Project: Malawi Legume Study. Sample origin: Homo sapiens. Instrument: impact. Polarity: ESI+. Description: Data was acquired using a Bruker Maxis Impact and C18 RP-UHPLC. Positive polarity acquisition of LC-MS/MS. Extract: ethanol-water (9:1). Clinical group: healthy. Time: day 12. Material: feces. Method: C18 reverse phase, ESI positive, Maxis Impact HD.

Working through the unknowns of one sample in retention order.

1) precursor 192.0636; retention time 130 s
128.050 6 C9H6N+ loss of CH2O2 + H2O
135.044 6 C8H7O2+ loss of C2H3NO
146.059 100 C9H8NO+ loss of CH2O2
147.062 12
174.054 29 C10H8NO2+ loss of H2O
192.064 19 precursor
Annotation?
Likely (2-oxo-2,3-dihydro-1H-indol-3-yl)acetic acid, O=C(O)CC1C(O)=Nc2ccccc21 (C10H9NO3, [M+H]+). Confidence 0.78.
Ranked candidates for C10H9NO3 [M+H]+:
(2-oxo-2,3-dihydro-1H-indol-3-yl)acetic acid, O=C(O)CC1C(O)=Nc2ccccc21: 78%
4-hydroxy-1,2-dihydroquinoline-2-carboxylic acid, O=C(O)C1C=C(O)c2ccccc2N1: 3%
none of these: 19%

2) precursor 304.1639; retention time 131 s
130.067 11
132.081 34 C9H10N+ loss of C7H12N2O3
132.106 4
142.063 6 C10H8N+ loss of C6H14N2O3
144.081 25 C10H10N+ loss of C6H12N2O3
146.059 5 C9H8NO+ loss of C7H14N2O2
149.096 4
159.090 100 C10H11N2+ loss of C6H11NO3
160.092 15
170.058 14 C11H8NO+ loss of C5H14N2O2
171.056 4 C10H7N2O+ loss of C6H15NO2
188.067 29
189.070 4
205.096 29 C11H13N2O2+ loss of C5H9NO
206.094 9 C15H12N+ loss of CH10N2O3
242.090 4 C13H12N3O2+ loss of C3H10O
259.143 5 C15H19N2O2+ loss of CH3NO
287.137 74 C16H19N2O3+ loss of NH3
288.107 4
288.143 16
289.099 5
304.164 56 precursor
Identity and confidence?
[M+H]+ of C16H21N3O3; a weak lead is tryptophylvaline, CC(C)C(NC(=O)C(N)Cc1c[nH]c2ccccc12)C(=O)O or something close to it. Confidence 0.55.
Ranked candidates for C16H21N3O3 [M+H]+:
tryptophylvaline, CC(C)C(NC(=O)C(N)Cc1c[nH]c2ccccc12)C(=O)O: 55%
Val-trp, CC(C)C(N)C(=O)NC(Cc1c[nH]c2ccccc12)C(=O)O: 11%
none of these: 34%

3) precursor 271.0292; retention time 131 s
92.049 9 C6H6N+ (piece *c1ccc(N)cc1)
108.045 15 C6H6NO+ loss of C3H5N3OS2
156.010 100 C6H6NO2S+ (piece *S(=O)(=O)c1ccc(N)cc1)
157.016 4
266.039 4
271.030 48 precursor
Identity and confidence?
Likely sulfamethizole, Cc1nnc(NS(=O)(=O)c2ccc(N)cc2)s1 (C9H10N4O2S2, [M+H]+). Confidence 0.90.
Ranked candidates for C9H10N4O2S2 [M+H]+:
sulfamethizole, Cc1nnc(NS(=O)(=O)c2ccc(N)cc2)s1: 90%
none of these: 10%

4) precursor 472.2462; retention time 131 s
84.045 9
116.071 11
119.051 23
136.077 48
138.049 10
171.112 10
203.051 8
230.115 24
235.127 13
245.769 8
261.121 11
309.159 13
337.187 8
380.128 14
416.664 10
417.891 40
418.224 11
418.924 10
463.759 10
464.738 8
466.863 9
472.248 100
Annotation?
Low-mass fragments fit 116.071 C5H10NO2+, 84.045 C4H6NO+.

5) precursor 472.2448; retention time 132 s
113.018 11
116.072 44 C5H10NO2+
130.062 13
136.073 59
147.044 22 C9H7O2+
165.131 9
167.040 11
171.116 19 C13H15+
176.073 19
201.087 12 C8H13N2O4+
230.107 10
233.126 14 C13H17N2O2+
244.101 11
310.163 9 C16H24NO5+ loss of C9H10N2O
334.077 10
338.121 12
360.191 9
417.892 43
418.233 41 C22H32N3O5+ loss of C3H2O
463.759 22
464.000 9
472.241 100 precursor
Best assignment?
Tentative composition C25H34N3O6+. A better scan would help confirm this. Confidence 0.65.
Ranked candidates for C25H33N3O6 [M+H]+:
O=C(C=Cc1ccc(O)c(O)c1)NCCCCNCCCNC(=O)CCc1ccc(O)c(O)c1: 33%
NCCCNCCCCN(C(=O)C=Cc1ccc(O)c(O)c1)C(=O)CCc1ccc(O)c(O)c1: 3%
none of these: 64%

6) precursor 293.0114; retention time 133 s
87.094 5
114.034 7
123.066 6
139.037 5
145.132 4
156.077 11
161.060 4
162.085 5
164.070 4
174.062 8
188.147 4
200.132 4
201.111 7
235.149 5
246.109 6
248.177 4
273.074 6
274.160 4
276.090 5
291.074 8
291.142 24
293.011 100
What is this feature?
Tentative composition C9H10N4NaO2S2+. A better scan would help confirm this.

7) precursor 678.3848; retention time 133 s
108.044 7 C6H6NO+
138.057 10
140.068 7
141.098 9
169.095 16
169.135 7 C9H17N2O+
177.053 8
204.084 11
217.117 28
266.150 17
274.095 9
308.988 7
314.164 64
315.173 23
337.233 13
338.193 7
365.219 10
462.262 11
595.137 7
622.036 13
641.004 9
678.381 100 precursor
Which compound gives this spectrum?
C32H52N7O9+; most likely C32H51N7O9 as [M+H]+. No structure assigned. A better scan would help confirm this. Confidence 0.80.
Ranked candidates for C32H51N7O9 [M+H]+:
CC(N)C(=O)N1CCCC1C(=O)N1CCCC1C(=O)NC(C(=O)N1CCCC1C(=O)N1CCCC1C(=O)NC(C(=O)O)C(C)O)C(C)C (in silico): 14%
none of these: 86%

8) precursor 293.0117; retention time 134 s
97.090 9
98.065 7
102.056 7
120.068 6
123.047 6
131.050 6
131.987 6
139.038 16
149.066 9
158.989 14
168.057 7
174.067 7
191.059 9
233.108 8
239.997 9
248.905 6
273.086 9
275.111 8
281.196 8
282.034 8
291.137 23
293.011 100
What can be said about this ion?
Tentative composition C9H10N4NaO2S2+. A better scan would help confirm this.

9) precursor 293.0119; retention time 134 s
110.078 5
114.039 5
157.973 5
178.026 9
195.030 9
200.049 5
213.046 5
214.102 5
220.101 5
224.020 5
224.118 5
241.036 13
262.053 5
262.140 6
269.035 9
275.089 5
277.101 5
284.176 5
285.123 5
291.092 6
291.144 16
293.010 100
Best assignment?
Tentative composition C9H10N4NaO2S2+. A better scan would help confirm this.

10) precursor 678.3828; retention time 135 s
141.104 11 C7H13N2O+
162.049 6 C4H8N3O4+
169.099 20 C13H13+
195.112 13 C10H15N2O2+
217.117 26
266.146 18 C8H20N5O5+
271.029 12
291.988 7
314.170 83
315.138 9
315.169 22
329.918 8
346.968 6
365.217 13
428.727 7
433.054 7
434.073 7
498.198 7 C19H28N7O9+ loss of C13H24
540.188 7
581.649 7
622.038 7
678.382 100 precursor
Which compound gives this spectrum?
C32H52N7O9+; most likely C32H51N7O9 as [M+H]+. No structure assigned. Class: Polypeptides. A better scan would help confirm this. Confidence 0.84.
Ranked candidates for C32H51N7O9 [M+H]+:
CC(N)C(=O)N1CCCC1C(=O)N1CCCC1C(=O)NC(C(=O)N1CCCC1C(=O)N1CCCC1C(=O)NC(C(=O)O)C(C)O)C(C)C (in silico): 16%
none of these: 84%

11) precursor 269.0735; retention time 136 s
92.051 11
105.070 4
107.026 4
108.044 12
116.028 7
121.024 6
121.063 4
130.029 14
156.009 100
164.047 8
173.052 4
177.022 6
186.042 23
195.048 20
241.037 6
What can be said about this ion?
No annotation.

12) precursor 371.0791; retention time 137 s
85.041 9 C3H5N2O+
120.087 6
131.082 6
133.095 6
138.051 9
159.012 21
160.012 7
177.020 75 C9H6ClN2+ loss of C10H10O4
178.022 8
185.168 6
187.001 6
195.031 100 C9H8ClN2O+ loss of C10H8O3
205.019 19
223.022 23
241.002 6
241.031 13
282.103 7
286.942 6
288.045 15
325.072 19 C18H14ClN2O2+ loss of CH2O2
353.068 23 C19H14ClN2O3+ loss of H2O
371.080 43 precursor
Annotation?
Tentative composition C19H16ClN2O4+. A better scan would help confirm this. Confidence 0.75.

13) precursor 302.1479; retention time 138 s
106.052 4
113.076 4
115.080 4
116.067 7
117.056 9 C5H9O3+ loss of C11H11N3
130.067 17
132.082 24 C9H10N+ loss of C7H10N2O3
133.080 6
142.123 23 C8H16NO+ loss of C8H4N2O2
144.084 14
153.057 5
155.078 4
158.080 4
159.091 100 C10H11N2+ loss of C6H9NO3
160.091 28
170.060 8 C11H8NO+ loss of C5H12N2O2
171.069 6
257.122 5
283.952 4
285.122 58 C16H17N2O3+ loss of NH3
286.124 11
302.149 41 precursor
What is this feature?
Likely trp-pro, NC(Cc1c[nH]c2ccccc12)C(=O)N1CCCC1C(=O)O or a close isomer (C16H19N3O3, [M+H]+). Class: Carboxylic acids and derivatives. Confidence 0.83.
Ranked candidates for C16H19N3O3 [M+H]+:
trp-pro, NC(Cc1c[nH]c2ccccc12)C(=O)N1CCCC1C(=O)O: 83%
none of these: 17%

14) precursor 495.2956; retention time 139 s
98.097 2 C6H12N+
112.111 2 C7H14N+
129.137 3 C7H17N2+
147.042 3
155.117 4 C8H15N2O+
169.133 1 C9H17N2O+
213.091 1 C14H13O2+
214.189 2 C11H24N3O+
225.088 7
226.093 3
251.066 1
253.085 2 C16H13O3+
265.086 1 C17H13O3+
375.237 2 C20H31N4O3+ loss of C8H8O
421.211 3 C25H29N2O4+ loss of C3H10N2
452.252 2 C26H34N3O4+ loss of C2H5N
466.272 5 C27H36N3O4+ loss of CH3N
467.274 3
478.269 3 C28H36N3O4+ loss of NH3
479.265 1 C27H35N4O4+ loss of CH4
493.281 15
495.296 100 precursor
What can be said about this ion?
C28H39N4O4+; most likely C28H38N4O4 as [M+H]+. No structure assigned. Confidence 0.97.
Ranked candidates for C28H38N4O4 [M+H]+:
O=C1CC(c2ccc(O)cc2)NCCCNCCCCN(C(=O)C=Cc2ccc(O)cc2)CCCN1: 9%
O=C1CC2NCCCNCCCCN(CCCN1)C(=O)CCc1ccc(O)c(c1)Oc1ccc2cc1 (in silico): 9%
none of these: 82%

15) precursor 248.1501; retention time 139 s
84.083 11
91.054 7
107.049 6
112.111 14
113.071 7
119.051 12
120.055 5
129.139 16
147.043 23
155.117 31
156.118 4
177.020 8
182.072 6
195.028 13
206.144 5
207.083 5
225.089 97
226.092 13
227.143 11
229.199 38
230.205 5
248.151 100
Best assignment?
Tentative composition C11H22NO5+. A better scan would help confirm this. Some main peaks are unassigned, so the spectrum may be mixed.

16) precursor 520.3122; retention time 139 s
84.047 8
98.060 6 C5H8NO+
116.071 12 C5H10NO2+
183.149 16 C10H19N2O+
195.112 14 C10H15N2O2+
201.056 6
211.130 8
211.142 7 C11H19N2O2+
213.118 35 C5H17N4O5+
254.051 7 C8H8N5O5+
297.109 5 C13H17N2O6+
301.118 8 C16H17N2O4+
310.172 61
311.175 19
345.176 7
398.194 5 C23H28NO5+ loss of C3H14N4O
407.230 38
408.232 7
466.027 5
478.205 6
480.187 6
520.313 100 precursor
Best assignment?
C26H42N5O6+; most likely C26H41N5O6 as [M+H]+. No structure assigned. Class: Polypeptides. A better scan would help confirm this. Confidence 0.92.
Ranked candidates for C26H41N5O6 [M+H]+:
CCC(C)C(N)C(=O)N1CCCC1C(=O)N1CCCC1C(=O)N1CCCC1C(=O)N1CCCC1C(=O)O (in silico): 11%
CC(C)CC(N)C(=O)N1CCCC1C(=O)N1CCCC1C(=O)N1CCCC1C(=O)N1CCCC1C(=O)O (in silico): 7%
none of these: 82%

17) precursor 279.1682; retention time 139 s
76.024 5
105.044 4 C6H5N2+ loss of C9H18O3
115.049 4 C4H7N2O2+ loss of C11H16O
120.080 100 C8H10N+ loss of C7H13NO3
121.085 4
132.044 5 C8H6NO+ loss of C7H17NO2
138.092 5 C8H12NO+ loss of C7H11NO2
148.033 4
166.046 6
167.799 5
179.002 4
180.085 7
186.096 4
192.962 5
196.120 4
213.921 5
214.985 5
216.885 4
232.095 16
233.097 5
233.165 6 C14H21N2O+ loss of CH2O2
279.166 17 precursor
Identity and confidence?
C15H23N2O3+; most likely C15H22N2O3 as [M+H]+. No structure assigned. Confidence 0.82.

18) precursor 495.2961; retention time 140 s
112.112 1 C7H14N+
129.139 2 C7H17N2+
147.041 1 C4H7N2O4+
155.117 5 C8H15N2O+
156.120 1
169.130 1
213.089 1
225.089 8
226.091 2
251.069 1 C16H11O3+
253.081 2
265.083 1 C17H13O3+
271.096 1
421.210 2 C25H29N2O4+ loss of C3H10N2
422.213 1
452.254 3 C26H34N3O4+ loss of C2H5N
466.271 8 C27H36N3O4+ loss of CH3N
467.273 3
478.269 3 C28H36N3O4+ loss of NH3
479.278 2
493.280 12
495.296 100 precursor
Annotation?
C28H39N4O4+; most likely C28H38N4O4 as [M+H]+. No structure assigned. Confidence 0.98.
Ranked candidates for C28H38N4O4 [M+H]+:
O=C1CC(c2ccc(O)cc2)NCCCNCCCCN(C(=O)C=Cc2ccc(O)cc2)CCCN1: 9%
O=C1CC2NCCCNCCCCN(CCCN1)C(=O)CCc1ccc(O)c(c1)Oc1ccc2cc1 (in silico): 9%
none of these: 82%

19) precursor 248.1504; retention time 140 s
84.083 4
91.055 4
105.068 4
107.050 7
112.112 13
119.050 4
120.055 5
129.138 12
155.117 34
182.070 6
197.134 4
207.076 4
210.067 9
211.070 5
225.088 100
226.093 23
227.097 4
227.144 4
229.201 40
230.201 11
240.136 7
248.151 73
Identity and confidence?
Tentative composition C11H22NO5+. A better scan would help confirm this. Some main peaks are unassigned, so the spectrum may be mixed.

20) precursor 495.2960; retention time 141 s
112.113 1 C7H14N+
129.138 1 C7H17N2+
155.116 4 C8H15N2O+
211.075 1 C14H11O2+
213.090 1 C14H13O2+
225.089 7 C15H13O2+
226.092 1
229.201 1 C11H25N4O+
251.068 2 C16H11O3+
253.083 3 C16H13O3+
265.084 1 C17H13O3+
271.095 2
350.174 1 C22H24NO3+ loss of C6H15N3O
421.209 2 C25H29N2O4+ loss of C3H10N2
452.253 3 C26H34N3O4+ loss of C2H5N
453.255 1
466.268 7 C27H36N3O4+ loss of CH3N
467.274 3
478.268 3 C28H36N3O4+ loss of NH3
479.266 1 C27H35N4O4+ loss of CH4
493.280 13
495.295 100 precursor
Which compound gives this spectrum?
C28H39N4O4+; most likely C28H38N4O4 as [M+H]+. No structure assigned. Confidence 0.96.
Ranked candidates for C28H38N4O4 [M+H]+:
O=C1CC2NCCCNCCCCN(CCCN1)C(=O)CCc1ccc(O)c(c1)Oc1ccc2cc1 (in silico): 8%
O=C1CC2NCCCNCCCCN(CCCN1)C(=O)C(Cc1ccc(O)cc1)c1cc2ccc1O (in silico): 3%
none of these: 89%

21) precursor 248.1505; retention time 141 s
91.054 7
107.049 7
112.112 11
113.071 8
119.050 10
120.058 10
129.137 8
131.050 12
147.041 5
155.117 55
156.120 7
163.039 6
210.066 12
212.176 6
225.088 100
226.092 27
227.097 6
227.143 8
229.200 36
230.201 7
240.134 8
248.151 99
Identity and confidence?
Tentative composition C11H22NO5+. A better scan would help confirm this. Some main peaks are unassigned, so the spectrum may be mixed.

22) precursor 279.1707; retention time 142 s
86.098 100 C5H12N+ loss of C10H11NO3
97.077 4
120.011 5
120.081 23 C8H10N+ loss of C7H13NO3
129.089 4 C7H13O2+ loss of C8H10N2O
130.992 5
141.128 4 C9H17O+ loss of C6H6N2O2
141.992 4
146.052 3
154.073 4
165.057 5
166.082 7
175.025 4
176.034 6
180.066 4 C9H10NO3+ loss of C6H13N
203.146 3
225.139 3
233.094 5
249.965 3
254.111 5
258.137 5
272.092 3
Identity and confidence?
C15H23N2O3+; most likely C15H22N2O3 as [M+H]+. No structure assigned. Confidence 0.80.
Ranked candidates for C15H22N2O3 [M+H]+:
H-Leu-Phe-OH, CC(C)CC(N)C(=O)NC(Cc1ccccc1)C(=O)O: 14%
H-Ile-Phe, CCC(C)C(N)C(=O)NC(Cc1ccccc1)C(=O)O: 7%
none of these: 79%
